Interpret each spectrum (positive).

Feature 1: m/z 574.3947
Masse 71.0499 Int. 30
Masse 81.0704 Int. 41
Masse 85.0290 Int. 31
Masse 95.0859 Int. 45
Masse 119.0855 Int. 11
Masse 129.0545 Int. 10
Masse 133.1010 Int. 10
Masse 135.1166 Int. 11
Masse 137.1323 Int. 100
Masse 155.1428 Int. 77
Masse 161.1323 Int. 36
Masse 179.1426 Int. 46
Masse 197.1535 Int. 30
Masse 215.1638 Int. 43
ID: Small ions: 161.1323 C12H17+, 137.1323 C10H17+, 133.1010 C10H13+, 119.0855 C9H11+, 95.0859 C7H11+, 85.0290 C4H5O2+, 81.0704 C6H9+, 71.0499 C4H7O+. It comes off at 353 s.

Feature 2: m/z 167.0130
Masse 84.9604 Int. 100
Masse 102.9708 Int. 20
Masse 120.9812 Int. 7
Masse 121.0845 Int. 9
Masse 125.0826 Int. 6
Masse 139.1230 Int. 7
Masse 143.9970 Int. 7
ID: Likely inorganic or metal-containing ion. It comes off at 357 s.

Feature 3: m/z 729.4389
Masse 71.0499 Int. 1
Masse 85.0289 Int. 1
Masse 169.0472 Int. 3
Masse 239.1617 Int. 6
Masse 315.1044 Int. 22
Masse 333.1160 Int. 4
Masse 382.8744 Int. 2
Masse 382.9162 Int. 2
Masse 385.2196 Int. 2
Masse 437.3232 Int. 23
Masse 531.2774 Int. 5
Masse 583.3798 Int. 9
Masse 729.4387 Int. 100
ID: Ion C36H66NaO13+, likely [M+Na]+ of C36H66O13; structure open. It comes off at 362 s.

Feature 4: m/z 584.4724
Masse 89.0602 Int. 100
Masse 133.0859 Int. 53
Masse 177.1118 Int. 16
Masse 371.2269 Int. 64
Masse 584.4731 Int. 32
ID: Tentatively CCCCCCCCCCCCCCOCCOCCOCCOCCOCCOCCOCCOCCO or a related isomer (C30H62O9, [M+NH4]+). Class: Organooxygen compounds. It comes off at 363 s.
Peaks:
- 584.4731: precursor
- 177.1118: C8H17O4+
- 133.0859: C6H13O3+
- 89.0602: C4H9O2+
Ranked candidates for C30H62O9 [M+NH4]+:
- CCCCCCCCCCCCCCOCCOCCOCCOCCOCCOCCOCCOCCO (59%)
- none of these (41%)

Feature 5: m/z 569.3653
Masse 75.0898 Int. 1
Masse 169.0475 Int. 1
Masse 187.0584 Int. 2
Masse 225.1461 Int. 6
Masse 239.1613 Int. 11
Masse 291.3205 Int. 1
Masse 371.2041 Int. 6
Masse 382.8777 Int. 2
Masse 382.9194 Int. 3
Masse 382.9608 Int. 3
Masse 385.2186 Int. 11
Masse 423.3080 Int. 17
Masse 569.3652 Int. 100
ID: Ion C29H54NaO9+, likely [M+Na]+ of C29H54O9; structure open. This ion alone may not settle the call. It comes off at 364 s.
Peaks:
- 569.3652: precursor
- 423.3080: C23H44NaO5+ (loss of C6H10O4)
- 371.2041: C17H32NaO7+ (loss of C12H22O2)
- 225.1461: C11H22NaO3+
- 187.0584: C6H12NaO5+
- 169.0475: C6H10NaO4+

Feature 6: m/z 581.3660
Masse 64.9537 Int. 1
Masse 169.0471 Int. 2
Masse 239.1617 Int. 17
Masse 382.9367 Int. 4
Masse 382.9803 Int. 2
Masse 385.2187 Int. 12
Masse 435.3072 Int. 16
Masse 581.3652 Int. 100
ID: The ion is C30H54NaO9+. This ion alone may not settle the call. It comes off at 365 s.

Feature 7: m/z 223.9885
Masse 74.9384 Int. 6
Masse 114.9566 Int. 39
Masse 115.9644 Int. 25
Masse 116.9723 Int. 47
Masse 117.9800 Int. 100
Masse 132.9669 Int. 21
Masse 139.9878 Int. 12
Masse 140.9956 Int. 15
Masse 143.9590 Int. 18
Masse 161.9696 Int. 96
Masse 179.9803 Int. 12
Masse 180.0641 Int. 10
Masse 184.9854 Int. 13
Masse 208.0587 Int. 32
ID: Likely inorganic or metal-containing ion. It comes off at 367 s.

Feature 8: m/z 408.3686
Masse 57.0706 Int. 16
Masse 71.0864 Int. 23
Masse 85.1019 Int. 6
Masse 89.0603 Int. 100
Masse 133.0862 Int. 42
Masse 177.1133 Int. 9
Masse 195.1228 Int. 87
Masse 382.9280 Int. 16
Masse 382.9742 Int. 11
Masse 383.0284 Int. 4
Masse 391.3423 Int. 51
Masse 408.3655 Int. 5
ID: Tentatively 2-[2-[2-(2-tetradecoxyethoxy)ethoxy]ethoxy]ethanol, CCCCCCCCCCCCCCOCCOCCOCCOCCO or a related isomer (C22H46O5, [M+NH4]+). It comes off at 367 s.
Peaks:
- 408.3655: precursor
- 391.3423: C22H47O5+ (loss of NH3)
- 195.1228: C8H19O5+
- 85.1019: C6H13+
- 71.0864: C5H11+
- 57.0706: C4H9+
Ranked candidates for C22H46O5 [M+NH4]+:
- 2-[2-[2-(2-tetradecoxyethoxy)ethoxy]ethoxy]ethanol, CCCCCCCCCCCCCCOCCOCCOCCOCCO (68%)
- none of these (32%)

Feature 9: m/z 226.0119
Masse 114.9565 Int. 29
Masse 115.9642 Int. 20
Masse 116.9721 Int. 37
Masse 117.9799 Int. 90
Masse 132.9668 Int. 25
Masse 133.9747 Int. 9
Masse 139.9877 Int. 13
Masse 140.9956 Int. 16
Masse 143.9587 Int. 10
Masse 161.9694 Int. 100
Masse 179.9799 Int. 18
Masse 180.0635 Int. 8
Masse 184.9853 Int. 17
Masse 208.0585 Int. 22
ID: Likely inorganic or metal-containing ion. It comes off at 369 s.

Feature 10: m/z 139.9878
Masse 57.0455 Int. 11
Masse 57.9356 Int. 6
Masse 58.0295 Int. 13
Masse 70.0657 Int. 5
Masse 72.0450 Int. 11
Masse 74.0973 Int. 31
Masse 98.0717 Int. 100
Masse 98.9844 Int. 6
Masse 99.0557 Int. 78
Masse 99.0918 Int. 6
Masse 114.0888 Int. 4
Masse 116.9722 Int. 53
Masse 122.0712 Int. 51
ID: No annotation. It comes off at 370 s.

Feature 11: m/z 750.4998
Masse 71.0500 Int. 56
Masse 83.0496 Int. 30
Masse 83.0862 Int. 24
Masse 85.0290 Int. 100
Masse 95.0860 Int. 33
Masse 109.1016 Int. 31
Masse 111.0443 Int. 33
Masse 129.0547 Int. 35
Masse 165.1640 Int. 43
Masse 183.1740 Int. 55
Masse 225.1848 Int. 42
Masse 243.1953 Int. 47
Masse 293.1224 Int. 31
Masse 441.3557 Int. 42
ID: Small ions: 165.1640 C12H21+, 111.0443 C6H7O2+, 109.1016 C8H13+, 95.0860 C7H11+, 85.0290 C4H5O2+, 83.0862 C6H11+, 83.0496 C5H7O+, 71.0500 C4H7O+. It comes off at 373 s.

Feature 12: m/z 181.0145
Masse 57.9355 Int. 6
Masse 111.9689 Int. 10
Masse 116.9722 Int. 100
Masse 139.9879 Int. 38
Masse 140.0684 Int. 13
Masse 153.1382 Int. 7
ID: Likely inorganic or metal-containing ion. It comes off at 375 s.

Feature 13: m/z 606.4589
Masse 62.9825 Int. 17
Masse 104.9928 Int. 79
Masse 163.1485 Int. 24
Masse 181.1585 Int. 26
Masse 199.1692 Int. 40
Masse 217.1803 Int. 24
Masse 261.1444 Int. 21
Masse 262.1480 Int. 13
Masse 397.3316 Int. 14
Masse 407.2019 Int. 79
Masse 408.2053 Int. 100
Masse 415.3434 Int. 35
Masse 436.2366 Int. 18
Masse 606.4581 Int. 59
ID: Small ions: 163.1485 C12H19+. It comes off at 380 s.

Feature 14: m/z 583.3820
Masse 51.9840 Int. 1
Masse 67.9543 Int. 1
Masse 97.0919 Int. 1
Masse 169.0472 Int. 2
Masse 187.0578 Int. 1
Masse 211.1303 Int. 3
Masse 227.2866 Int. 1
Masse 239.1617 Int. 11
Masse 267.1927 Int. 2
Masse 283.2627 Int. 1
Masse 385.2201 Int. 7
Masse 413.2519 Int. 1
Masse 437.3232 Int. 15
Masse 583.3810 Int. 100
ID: Ion C30H56NaO9+, likely [M+Na]+ of C30H56O9; structure open. It comes off at 382 s.
Peaks:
- 583.3810: precursor
- 413.2519: C20H38NaO7+ (loss of C10H18O2)
- 385.2201: C18H34NaO7+ (loss of C12H22O2)
- 239.1617: C12H24NaO3+
- 211.1303: C10H20NaO3+
- 187.0578: C6H12NaO5+
- 169.0472: C6H10NaO4+
Ranked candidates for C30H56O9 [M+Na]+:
- CCCCCCCCCCCC(CC(=O)OC(CCCCCCC)CC(=O)O)OC1OC(C)C(O)C(O)C1O (14%)
- CCCCCCCCCC(CC(=O)O)OC(=O)CC(CCCCCCCCC)OC1OC(C)C(O)C(O)C1O (13%)
- CCCCCCCCCCCC(CC(=O)O)OC(=O)CC(CCCCCCC)OC1OC(C)C(O)C(O)C1O (in silico) (3%)
- none of these (70%)

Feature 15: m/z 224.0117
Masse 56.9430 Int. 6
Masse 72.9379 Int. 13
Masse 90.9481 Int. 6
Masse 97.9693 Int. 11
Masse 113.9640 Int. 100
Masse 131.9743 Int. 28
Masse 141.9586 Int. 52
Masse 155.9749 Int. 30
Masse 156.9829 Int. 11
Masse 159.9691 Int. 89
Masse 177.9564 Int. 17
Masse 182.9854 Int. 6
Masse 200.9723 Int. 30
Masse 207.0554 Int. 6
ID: Likely inorganic or metal-containing ion. It comes off at 390 s.

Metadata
Species: Pseudomonas aeruginosa
Instrument: Q Exactive Focus
Preparation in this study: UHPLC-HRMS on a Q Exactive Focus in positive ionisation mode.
Genotype: M1 mutant
Method: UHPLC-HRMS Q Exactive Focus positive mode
Strain: PA14
Study: PA M1 PA14 dataset workshop material
